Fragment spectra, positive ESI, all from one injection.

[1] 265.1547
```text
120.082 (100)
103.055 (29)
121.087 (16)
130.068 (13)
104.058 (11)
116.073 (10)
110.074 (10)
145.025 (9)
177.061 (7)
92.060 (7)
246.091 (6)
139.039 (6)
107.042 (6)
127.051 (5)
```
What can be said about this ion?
Ion C14H21N2O3+, likely [M+H]+ of C14H20N2O3; structure open. Class: Carboxylic acids and derivatives. (p = 0.81). Elutes at 2.9 min.
Candidates for C14H20N2O3 [M+H]+, with the chance of each: Phenylalanylvaline, CC(C)C(NC(=O)C(N)Cc1ccccc1)C(=O)O, p=15%; something else, p=85%
Annotated peaks: m/z 103.055 C8H7+; m/z 120.082 C8H10N+; m/z 127.051 C5H7N2O2+; m/z 139.039 C7H7O3+

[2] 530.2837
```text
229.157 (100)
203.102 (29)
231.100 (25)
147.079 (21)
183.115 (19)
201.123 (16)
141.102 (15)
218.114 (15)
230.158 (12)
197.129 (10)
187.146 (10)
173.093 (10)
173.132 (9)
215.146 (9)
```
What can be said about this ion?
Ion C23H40N5O9+, likely [M+H]+ of C23H39N5O9; structure open. Class: Polypeptides. (p = 0.87). Elutes at 3.0 min.
Annotated peaks: m/z 147.079 C5H11N2O3+; m/z 173.093 C7H13N2O3+; m/z 173.132 C13H17+; m/z 183.115 C9H15N2O2+; m/z 187.146 C9H19N2O2+; m/z 197.129 C10H17N2O2+; m/z 201.123 C9H17N2O3+; m/z 215.146 C15H19O+; m/z 218.114 C8H16N3O4+; m/z 229.157 C11H21N2O3+; m/z 231.100 C9H15N2O5+

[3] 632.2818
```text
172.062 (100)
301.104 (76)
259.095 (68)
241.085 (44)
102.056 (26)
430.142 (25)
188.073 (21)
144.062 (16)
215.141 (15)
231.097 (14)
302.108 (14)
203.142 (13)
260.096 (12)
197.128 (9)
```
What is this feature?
Best ion formula, uncertain: C26H42N5O13+. (p = 0.66). Elutes at 3.1 min.
Candidates for C26H41N5O13 [M+H]+, with the chance of each: CC(=O)NC(CCC(=O)O)C(=O)NC(CCC(=O)O)C(=O)NC(CCC(=O)O)C(=O)NC(CC(C)C)C(=O)NC(C)C(=O)O (in silico), p=8%; CCC(C)C(NC(=O)C(CCC(=O)O)NC(=O)C(CCC(=O)O)NC(=O)C(CCC(=O)O)NC(C)=O)C(=O)NC(C)C(=O)O (in silico), p=3%; something else, p=89%
Annotated peaks: m/z 102.056 C4H8NO2+; m/z 188.073 C11H10NO2+; m/z 197.128 C10H17N2O2+; m/z 231.097 C9H15N2O5+

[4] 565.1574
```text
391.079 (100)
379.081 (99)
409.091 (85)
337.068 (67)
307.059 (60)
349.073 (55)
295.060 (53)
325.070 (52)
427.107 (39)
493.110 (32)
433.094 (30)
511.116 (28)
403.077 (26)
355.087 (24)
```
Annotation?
Composition C26H29O14+; not identified further. Elutes at 3.3 min.

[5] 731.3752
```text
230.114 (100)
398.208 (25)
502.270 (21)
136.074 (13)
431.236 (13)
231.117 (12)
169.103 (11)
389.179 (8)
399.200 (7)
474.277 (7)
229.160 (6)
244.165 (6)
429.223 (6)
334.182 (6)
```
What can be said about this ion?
Best ion formula, uncertain: C34H51N8O10+. (p = 0.65). Elutes at 3.5 min.
Annotated peaks: m/z 229.160 C16H21O+; m/z 244.165 C11H22N3O3+

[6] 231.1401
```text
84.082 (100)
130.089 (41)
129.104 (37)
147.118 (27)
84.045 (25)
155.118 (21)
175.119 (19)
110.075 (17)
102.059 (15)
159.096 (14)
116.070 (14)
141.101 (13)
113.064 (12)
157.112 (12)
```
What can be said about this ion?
Low-mass fragments fit 84.082 C5H10N+. Elutes at 3.6 min.

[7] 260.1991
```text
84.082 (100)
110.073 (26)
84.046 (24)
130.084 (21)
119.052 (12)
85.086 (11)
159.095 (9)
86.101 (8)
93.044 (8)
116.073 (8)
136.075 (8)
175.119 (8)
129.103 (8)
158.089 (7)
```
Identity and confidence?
Best ion formula, uncertain: C12H26N3O3+. (p = 0.54). Elutes at 3.6 min.
Annotated peaks: m/z 84.046 C4H6NO+; m/z 84.082 C5H10N+; m/z 93.044 C5H5N2+; m/z 129.103 C6H13N2O+; m/z 136.075 C8H10NO+

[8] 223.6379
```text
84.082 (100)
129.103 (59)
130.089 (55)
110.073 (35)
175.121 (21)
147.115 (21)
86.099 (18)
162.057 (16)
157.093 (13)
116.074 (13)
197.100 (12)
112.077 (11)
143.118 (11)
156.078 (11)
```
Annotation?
No annotation. Elutes at 3.6 min.

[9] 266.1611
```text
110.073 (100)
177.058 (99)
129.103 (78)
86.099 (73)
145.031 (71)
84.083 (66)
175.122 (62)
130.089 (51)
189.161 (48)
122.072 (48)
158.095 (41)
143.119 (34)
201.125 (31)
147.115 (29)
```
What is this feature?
Losses from the precursor: C6H12O6 to 86.099. Elutes at 3.6 min.

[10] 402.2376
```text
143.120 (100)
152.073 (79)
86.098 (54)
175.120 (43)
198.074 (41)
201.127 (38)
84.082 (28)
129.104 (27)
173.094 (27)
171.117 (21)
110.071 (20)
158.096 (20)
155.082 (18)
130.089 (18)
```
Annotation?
Low-mass fragments fit 143.120 C7H15N2O+, 130.089 C6H12NO2+, 86.098 C5H12N+, 84.082 C5H10N+. Elutes at 3.6 min.

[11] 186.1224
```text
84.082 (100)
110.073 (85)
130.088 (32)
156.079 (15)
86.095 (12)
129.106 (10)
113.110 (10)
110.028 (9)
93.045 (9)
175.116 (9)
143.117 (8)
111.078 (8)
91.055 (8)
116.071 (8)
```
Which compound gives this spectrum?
Low-mass fragments fit 116.071 C5H10NO2+, 86.095 C5H12N+. Elutes at 3.6 min.

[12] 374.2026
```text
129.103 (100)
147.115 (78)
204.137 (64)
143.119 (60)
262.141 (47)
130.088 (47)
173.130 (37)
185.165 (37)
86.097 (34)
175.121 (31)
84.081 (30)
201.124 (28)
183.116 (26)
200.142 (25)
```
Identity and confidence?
Low-mass fragments fit 86.097 C5H12N+, 84.081 C5H10N+. Elutes at 3.6 min.

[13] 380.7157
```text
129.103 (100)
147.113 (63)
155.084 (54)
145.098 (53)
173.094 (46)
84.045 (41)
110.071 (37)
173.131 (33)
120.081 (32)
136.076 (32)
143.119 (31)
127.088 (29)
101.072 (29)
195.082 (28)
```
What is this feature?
Low-mass fragments fit 101.072 C4H9N2O+, 84.045 C4H6NO+. Elutes at 3.7 min.

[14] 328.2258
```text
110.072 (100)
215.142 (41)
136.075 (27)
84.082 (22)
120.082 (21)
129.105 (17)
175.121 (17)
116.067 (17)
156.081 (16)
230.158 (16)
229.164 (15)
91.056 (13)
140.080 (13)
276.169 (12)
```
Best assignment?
Low-mass fragments fit 84.082 C5H10N+. Tentative formulas, best first: C16H30N3O4+ 0.09. Elutes at 3.7 min.

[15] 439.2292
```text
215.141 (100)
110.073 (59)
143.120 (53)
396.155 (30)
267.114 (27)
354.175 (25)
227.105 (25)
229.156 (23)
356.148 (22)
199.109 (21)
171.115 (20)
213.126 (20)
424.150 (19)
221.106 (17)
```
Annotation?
Low-mass fragments fit 143.120 C7H15N2O+. Elutes at 3.8 min.

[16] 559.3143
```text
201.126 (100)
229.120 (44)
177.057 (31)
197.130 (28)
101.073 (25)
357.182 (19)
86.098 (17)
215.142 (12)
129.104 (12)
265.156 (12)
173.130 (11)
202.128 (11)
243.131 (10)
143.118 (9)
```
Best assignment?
Best ion formula, uncertain: C24H43N6O9+. A better scan would help confirm this. (p = 0.73). Elutes at 3.8 min.
Annotated peaks: m/z 86.098 C5H12N+; m/z 101.073 C4H9N2O+; m/z 129.104 C6H13N2O+; m/z 143.118 C7H15N2O+; m/z 173.130 C8H17N2O2+; m/z 197.130 C10H17N2O2+; m/z 201.126 C9H17N2O3+; m/z 243.131 C6H19N4O6+; m/z 265.156 C14H21N2O3+; m/z 357.182 C15H25N4O6+

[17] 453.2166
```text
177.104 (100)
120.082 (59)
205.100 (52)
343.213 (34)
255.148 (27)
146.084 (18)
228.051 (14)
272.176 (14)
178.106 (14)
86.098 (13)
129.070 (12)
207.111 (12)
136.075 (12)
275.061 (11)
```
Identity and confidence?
Low-mass fragments fit 120.082 C8H10N+, 86.098 C5H12N+. Tentative formulas, best first: C24H29N4O5+ 0.09. Elutes at 3.8 min.

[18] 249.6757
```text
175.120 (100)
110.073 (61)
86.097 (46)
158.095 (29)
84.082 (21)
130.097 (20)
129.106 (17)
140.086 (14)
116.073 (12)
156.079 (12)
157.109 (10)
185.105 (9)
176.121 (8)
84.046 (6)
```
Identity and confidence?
Unknown. Elutes at 3.9 min.

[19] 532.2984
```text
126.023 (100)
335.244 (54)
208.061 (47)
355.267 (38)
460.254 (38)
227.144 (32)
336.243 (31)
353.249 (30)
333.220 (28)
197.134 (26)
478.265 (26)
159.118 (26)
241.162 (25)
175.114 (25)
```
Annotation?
Ion C26H46NO8S+, likely [M+H]+ of C26H45NO8S; structure open. Class: Steroids and steroid derivatives. (p = 0.83). Elutes at 3.9 min.
Candidates for C26H45NO8S [M+H]+, with the chance of each: CC(CCC(=O)NCCS(=O)(=O)O)C1CCC2(O)C3C(O)CC4CC(O)CC(O)C4(C)C3CCC12C, p=6%; CC(CCC(=O)NCCS(=O)(=O)O)C1CCC2C3C(O)C(O)C4CC(O)CCC4(C)C3CC(O)C12C (in silico), p=5%; CC(CCC(=O)NCCS(=O)(=O)O)C1CCC2C3C(O)CC4C(O)C(O)CCC4(C)C3CC(O)C12C, p=3%; something else, p=86%
Annotated peaks: m/z 126.023 C2H8NO3S+; m/z 159.118 C12H15+; m/z 197.134 C15H17+; m/z 208.061 C10H10NO4+; m/z 227.144 C16H19O+; m/z 333.220 C24H29O+; m/z 460.254 C26H38NO4S+ (H8O4 lost); m/z 478.265 C26H40NO5S+ (3 H2O lost)

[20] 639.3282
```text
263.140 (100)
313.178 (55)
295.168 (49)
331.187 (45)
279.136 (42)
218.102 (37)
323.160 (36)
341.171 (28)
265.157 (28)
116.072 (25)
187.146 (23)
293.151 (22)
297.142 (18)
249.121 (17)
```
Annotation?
Best ion formula, uncertain: C30H47N4O11+. A better scan would help confirm this. (p = 0.69). Elutes at 4.0 min.
Candidates for C30H46N4O11 [M+H]+, with the chance of each: CC(C)CC(NC(=O)C(NCC(=O)C(O)C(O)C(O)CO)C(C)O)C(=O)NC(Cc1ccccc1)C(=O)N1CCCC1C(=O)O (in silico), p=7%; CCC(C)C(NC(=O)C(NCC(=O)C(O)C(O)C(O)CO)C(C)O)C(=O)NC(Cc1ccccc1)C(=O)N1CCCC1C(=O)O (in silico), p=4%; something else, p=89%
Annotated peaks: m/z 116.072 C5H10NO2+; m/z 187.146 C9H19N2O2+; m/z 218.102 C9H16NO5+; m/z 249.121 C8H17N4O5+; m/z 263.140 C14H19N2O3+; m/z 279.136 C14H19N2O4+; m/z 293.151 C15H21N2O4+

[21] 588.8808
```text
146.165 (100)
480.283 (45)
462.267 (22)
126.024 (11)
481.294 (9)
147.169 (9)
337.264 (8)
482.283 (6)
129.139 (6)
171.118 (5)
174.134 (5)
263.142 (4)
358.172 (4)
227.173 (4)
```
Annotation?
Low-mass fragments fit 146.165 C7H20N3+, 129.139 C7H17N2+. Elutes at 4.0 min.

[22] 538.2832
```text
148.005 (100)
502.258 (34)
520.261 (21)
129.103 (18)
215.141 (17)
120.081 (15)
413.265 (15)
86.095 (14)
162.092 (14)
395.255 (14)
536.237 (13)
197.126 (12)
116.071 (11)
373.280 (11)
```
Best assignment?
[M+Na]+ of C26H45NO7S; probably Taurocholic acid, CC(CCC(=O)NCCS(=O)(=O)O)C1CCC2C3C(O)CC4CC(O)CCC4(C)C3CC(O)C12C or a near isomer. (p = 0.78). Elutes at 4.1 min.
Candidates for C26H45NO7S [M+Na]+, with the chance of each: taurohyocholic acid, CC(CCC(=O)NCCS(=O)(=O)O)C1CCC2C3C(O)C(O)C4CC(O)CCC4(C)C3CCC12C, p=7%; CC(CCC(=O)NCCS(=O)(=O)O)C1CCC2C3(O)CCC4CC(O)CCC4(C)C3CC(O)C12C, p=7%; CC(CCC(=O)NCCS(=O)(=O)O)C1CCC2C3CC(O)C4CC(O)CCC4(C)C3CC(O)C12C, p=5%; Taurocholic acid, CC(CCC(=O)NCCS(=O)(=O)O)C1CCC2C3C(O)CC4CC(O)CCC4(C)C3CC(O)C12C, p=4%; something else, p=77%
Annotated peaks: m/z 116.071 C5H10NO2+; m/z 120.081 C8H10N+; m/z 162.092 C10H12NO+; m/z 373.280 C21H41O3S+; m/z 413.265 C24H38NaO4+

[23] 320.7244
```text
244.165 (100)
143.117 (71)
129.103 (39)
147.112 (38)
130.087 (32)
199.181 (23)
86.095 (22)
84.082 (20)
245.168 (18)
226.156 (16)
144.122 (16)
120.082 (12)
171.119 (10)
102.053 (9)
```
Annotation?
Low-mass fragments fit 86.095 C5H12N+, 84.082 C5H10N+. Elutes at 4.1 min.

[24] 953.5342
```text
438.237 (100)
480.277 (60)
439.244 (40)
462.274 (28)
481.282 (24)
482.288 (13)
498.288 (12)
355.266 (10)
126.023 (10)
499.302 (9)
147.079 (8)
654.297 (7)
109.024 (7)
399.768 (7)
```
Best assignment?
Best ion formula, uncertain: C48H73N8O12+. Another ion of the same compound would help confirm this. (p = 0.64). Elutes at 4.1 min.
Annotated peaks: m/z 147.079 C5H11N2O3+

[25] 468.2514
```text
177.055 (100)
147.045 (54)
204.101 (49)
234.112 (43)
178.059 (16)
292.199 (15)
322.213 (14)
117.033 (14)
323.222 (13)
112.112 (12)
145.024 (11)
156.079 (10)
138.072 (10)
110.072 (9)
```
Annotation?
[M+H]+ of C26H33N3O5; a weak lead is COc1cc(C=CC(=O)NCCCCNCCCNC(=O)C=Cc2ccc(O)cc2)ccc1O or something close to it. (p = 0.51). Elutes at 4.1 min.
Candidates for C26H33N3O5 [M+H]+, with the chance of each: COc1cc(C=CC(=O)NCCCCNCCCNC(=O)C=Cc2ccc(O)cc2)ccc1O, p=30%; COc1cc(C=CC(=O)NCCCNCCCCNC(=O)C=Cc2ccc(O)cc2)ccc1O, p=10%; COc1cc(C=CC(=O)NCCCN(CCCCN)C(=O)C=Cc2ccc(O)cc2)ccc1O, p=10%; COc1cc(C=CC(=O)N(CCCN)CCCCNC(=O)C=Cc2ccc(O)cc2)ccc1O, p=8%; COc1cc(C=CC(=O)N(CCCCN)CCCNC(=O)C=Cc2ccc(O)cc2)ccc1O, p=7%; something else, p=35%
Annotated peaks: m/z 110.072 C5H8N3+; m/z 112.112 C7H14N+; m/z 117.033 C8H5O+; m/z 145.024 C4H5N2O4+; m/z 147.045 C9H7O2+; m/z 177.055 C10H9O3+; m/z 204.101 C12H14NO2+; m/z 234.112 C13H16NO3+; m/z 322.213 C17H28N3O3+

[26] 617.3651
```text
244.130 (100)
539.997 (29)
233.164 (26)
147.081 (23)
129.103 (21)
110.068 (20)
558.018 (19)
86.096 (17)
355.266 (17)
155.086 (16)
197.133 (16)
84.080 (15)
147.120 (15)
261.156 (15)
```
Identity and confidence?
Low-mass fragments fit 86.096 C5H12N+, 84.080 C5H10N+. Elutes at 4.1 min.

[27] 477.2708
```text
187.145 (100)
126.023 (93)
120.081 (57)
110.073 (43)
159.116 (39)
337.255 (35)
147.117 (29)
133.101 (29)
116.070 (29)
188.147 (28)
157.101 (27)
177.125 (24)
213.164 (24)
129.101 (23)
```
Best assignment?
Ion C24H37N4O6+, likely [M+H]+ of C24H36N4O6; structure open. (p = 0.75). Elutes at 4.2 min.
Annotated peaks: m/z 116.070 C5H10NO2+; m/z 120.081 C8H10N+; m/z 129.101 C6H13N2O+; m/z 133.101 C10H13+; m/z 147.117 C11H15+; m/z 157.101 C12H13+; m/z 159.116 C12H15+; m/z 177.125 C7H17N2O3+; m/z 187.145 C9H19N2O2+; m/z 213.164 C16H21+

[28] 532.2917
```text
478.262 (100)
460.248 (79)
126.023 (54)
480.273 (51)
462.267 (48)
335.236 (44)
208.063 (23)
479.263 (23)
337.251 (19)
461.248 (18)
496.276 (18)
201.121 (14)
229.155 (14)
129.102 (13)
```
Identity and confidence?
Best ion formula, uncertain: C26H46NO8S+. (p = 0.54). Elutes at 4.2 min.
Candidates for C26H45NO8S [M+H]+, with the chance of each: CC(CCC(=O)NCCS(=O)(=O)O)C1CCC2C3C(O)CC4C(O)C(O)CCC4(C)C3CC(O)C12C, p=20%; CC(CCC(=O)NCCS(=O)(=O)O)C1CCC2(O)C3C(O)CC4CC(O)CC(O)C4(C)C3CCC12C, p=6%; CCC12CCC(O)CC1C(O)C(O)C1C3CCC(C(C)CCC(=O)NCCS(=O)(=O)O)C3C(O)CC12, p=6%; something else, p=68%
Annotated peaks: m/z 126.023 C2H8NO3S+; m/z 335.236 C24H31O+; m/z 337.251 C24H33O+; m/z 478.262 C26H40NO5S+ (3 H2O lost); m/z 496.276 C26H42NO6S+ (2 H2O lost)

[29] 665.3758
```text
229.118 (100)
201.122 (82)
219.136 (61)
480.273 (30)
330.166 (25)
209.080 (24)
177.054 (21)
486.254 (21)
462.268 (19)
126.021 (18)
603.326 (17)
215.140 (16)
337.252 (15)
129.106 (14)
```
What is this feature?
No confident match or formula. Elutes at 4.2 min.

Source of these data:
Source: Mus musculus
Acquired on: maXis
Material: jejunum
Method: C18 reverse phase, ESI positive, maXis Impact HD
Health: healthy
Extract: methanol-water (7:3)
Background: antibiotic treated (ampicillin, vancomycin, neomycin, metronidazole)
Treatment: gavage of Glycocholic acid
Data set: Antibiotic Mice All Tissue
Repository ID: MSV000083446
